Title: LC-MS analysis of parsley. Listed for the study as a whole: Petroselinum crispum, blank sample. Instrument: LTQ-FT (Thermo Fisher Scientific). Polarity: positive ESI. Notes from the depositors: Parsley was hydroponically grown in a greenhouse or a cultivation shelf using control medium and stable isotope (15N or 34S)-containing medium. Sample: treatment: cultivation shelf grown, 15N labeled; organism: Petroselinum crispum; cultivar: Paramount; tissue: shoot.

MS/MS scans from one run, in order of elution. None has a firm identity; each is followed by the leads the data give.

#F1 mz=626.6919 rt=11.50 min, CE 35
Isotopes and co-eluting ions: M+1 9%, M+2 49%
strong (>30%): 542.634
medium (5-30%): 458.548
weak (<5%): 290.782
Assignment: Likely inorganic or metal-containing ion. A better scan would help confirm this. (p = 0.78)

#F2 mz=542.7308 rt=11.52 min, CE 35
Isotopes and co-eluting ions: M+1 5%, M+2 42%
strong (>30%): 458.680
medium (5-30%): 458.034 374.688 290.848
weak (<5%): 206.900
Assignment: Likely inorganic or metal-containing ion. (p = 0.65)

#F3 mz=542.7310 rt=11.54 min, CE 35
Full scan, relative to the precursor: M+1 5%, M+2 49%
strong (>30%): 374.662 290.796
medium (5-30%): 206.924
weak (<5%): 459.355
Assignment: Likely inorganic or metal-containing ion. (p = 0.80)

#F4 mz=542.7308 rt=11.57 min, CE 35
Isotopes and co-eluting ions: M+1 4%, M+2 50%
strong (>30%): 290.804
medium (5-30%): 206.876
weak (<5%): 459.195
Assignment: Likely inorganic or metal-containing ion. A better scan would help confirm this. (p = 0.78)

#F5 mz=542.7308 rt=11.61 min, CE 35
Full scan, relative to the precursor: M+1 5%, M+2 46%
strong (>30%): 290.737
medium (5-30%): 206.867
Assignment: Likely inorganic or metal-containing ion. A better scan would help confirm this. (p = 0.78)

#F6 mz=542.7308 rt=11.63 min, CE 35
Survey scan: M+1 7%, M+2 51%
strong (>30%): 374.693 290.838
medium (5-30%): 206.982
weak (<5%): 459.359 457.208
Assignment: Likely inorganic or metal-containing ion. (p = 0.65)

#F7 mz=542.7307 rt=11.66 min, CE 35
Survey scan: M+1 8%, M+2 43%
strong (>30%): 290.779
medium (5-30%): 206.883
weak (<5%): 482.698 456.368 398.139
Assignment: Likely inorganic or metal-containing ion. (p = 0.65)

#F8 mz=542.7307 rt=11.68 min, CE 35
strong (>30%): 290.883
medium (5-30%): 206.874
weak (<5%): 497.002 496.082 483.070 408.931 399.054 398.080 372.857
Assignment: Likely inorganic or metal-containing ion. (p = 0.65)

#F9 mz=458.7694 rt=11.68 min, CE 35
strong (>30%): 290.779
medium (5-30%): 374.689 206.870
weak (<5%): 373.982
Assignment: Likely inorganic or metal-containing ion. (p = 0.80)

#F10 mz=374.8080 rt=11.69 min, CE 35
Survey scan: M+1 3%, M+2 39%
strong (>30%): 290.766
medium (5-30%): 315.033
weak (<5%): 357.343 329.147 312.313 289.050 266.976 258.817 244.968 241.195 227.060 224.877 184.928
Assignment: Likely inorganic or metal-containing ion. (p = 0.65)

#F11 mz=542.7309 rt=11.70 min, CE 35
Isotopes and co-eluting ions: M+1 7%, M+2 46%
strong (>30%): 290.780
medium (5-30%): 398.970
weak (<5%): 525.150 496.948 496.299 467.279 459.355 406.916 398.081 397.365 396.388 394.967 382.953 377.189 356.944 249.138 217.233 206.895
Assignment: Likely inorganic or metal-containing ion. A better scan would help confirm this. (p = 0.78)

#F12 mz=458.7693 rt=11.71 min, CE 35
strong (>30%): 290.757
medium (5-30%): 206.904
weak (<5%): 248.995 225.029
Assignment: Likely inorganic or metal-containing ion. (p = 0.65)

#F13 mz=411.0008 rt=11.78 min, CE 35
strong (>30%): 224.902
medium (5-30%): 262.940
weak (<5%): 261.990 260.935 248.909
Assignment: Likely inorganic or metal-containing ion. (p = 0.65)

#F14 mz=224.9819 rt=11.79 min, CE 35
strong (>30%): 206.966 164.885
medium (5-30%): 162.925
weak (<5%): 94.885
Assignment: Likely inorganic or metal-containing ion. (p = 0.65)

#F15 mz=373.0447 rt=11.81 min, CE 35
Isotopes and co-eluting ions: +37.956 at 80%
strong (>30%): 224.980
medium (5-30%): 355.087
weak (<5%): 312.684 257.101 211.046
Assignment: Likely inorganic or metal-containing ion. (p = 0.65)

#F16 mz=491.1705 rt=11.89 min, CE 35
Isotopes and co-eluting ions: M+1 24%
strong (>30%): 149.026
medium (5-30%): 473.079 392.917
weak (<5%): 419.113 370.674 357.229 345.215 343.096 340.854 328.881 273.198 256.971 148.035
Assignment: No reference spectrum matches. Tentative formulas, best first: C20H33N2O8P2+, score 0.09.

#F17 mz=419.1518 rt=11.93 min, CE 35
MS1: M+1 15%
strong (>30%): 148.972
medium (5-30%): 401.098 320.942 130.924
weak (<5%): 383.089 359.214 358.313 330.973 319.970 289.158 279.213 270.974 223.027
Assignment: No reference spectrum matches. No confident formula.

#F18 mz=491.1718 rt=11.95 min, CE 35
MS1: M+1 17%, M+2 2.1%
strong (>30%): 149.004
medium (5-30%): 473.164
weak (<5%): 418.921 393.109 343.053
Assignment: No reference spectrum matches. Tentative formulas, best first: C24H26F3N4O2S+, score 0.28.

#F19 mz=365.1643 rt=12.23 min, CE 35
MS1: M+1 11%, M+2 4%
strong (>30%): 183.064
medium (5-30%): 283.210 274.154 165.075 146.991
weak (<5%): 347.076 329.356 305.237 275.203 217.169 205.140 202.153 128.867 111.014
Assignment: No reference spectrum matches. Tentative formulas, best first: C17H25N4O3S+, score 0.11.

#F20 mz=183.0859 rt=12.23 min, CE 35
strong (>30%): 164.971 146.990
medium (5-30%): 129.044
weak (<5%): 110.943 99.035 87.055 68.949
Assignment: Ion formula probably C6H15O6+. Much of the strong signal is not assigned to this ion. The spectrum may be mixed.

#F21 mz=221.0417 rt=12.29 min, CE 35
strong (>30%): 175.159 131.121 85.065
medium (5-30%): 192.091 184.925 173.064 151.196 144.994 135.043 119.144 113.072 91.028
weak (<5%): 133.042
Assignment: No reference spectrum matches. No confident formula. By mass alone: 85.065 C5H9O+.

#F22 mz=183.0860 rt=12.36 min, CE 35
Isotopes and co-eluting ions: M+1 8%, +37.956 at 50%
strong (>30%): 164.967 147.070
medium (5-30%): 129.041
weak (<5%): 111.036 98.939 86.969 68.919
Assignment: Ion formula probably C6H15O6+. Much of the strong signal is not assigned to this ion.

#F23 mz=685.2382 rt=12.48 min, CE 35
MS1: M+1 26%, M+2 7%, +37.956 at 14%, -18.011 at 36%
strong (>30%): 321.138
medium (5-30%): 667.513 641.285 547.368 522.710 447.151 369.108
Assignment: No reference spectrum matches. Tentative formulas, best first: C37H37N2O11+, score 0.11.

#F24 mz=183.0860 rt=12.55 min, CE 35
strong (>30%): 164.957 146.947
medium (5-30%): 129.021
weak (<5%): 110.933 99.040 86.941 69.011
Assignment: Likely inorganic or metal-containing ion. A better scan would help confirm this. (p = 0.78) The spectrum may be mixed.

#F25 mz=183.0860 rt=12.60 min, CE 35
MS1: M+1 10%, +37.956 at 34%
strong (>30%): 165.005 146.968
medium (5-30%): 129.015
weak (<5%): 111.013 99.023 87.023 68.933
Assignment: Likely inorganic or metal-containing ion. A better scan would help confirm this. (p = 0.78)
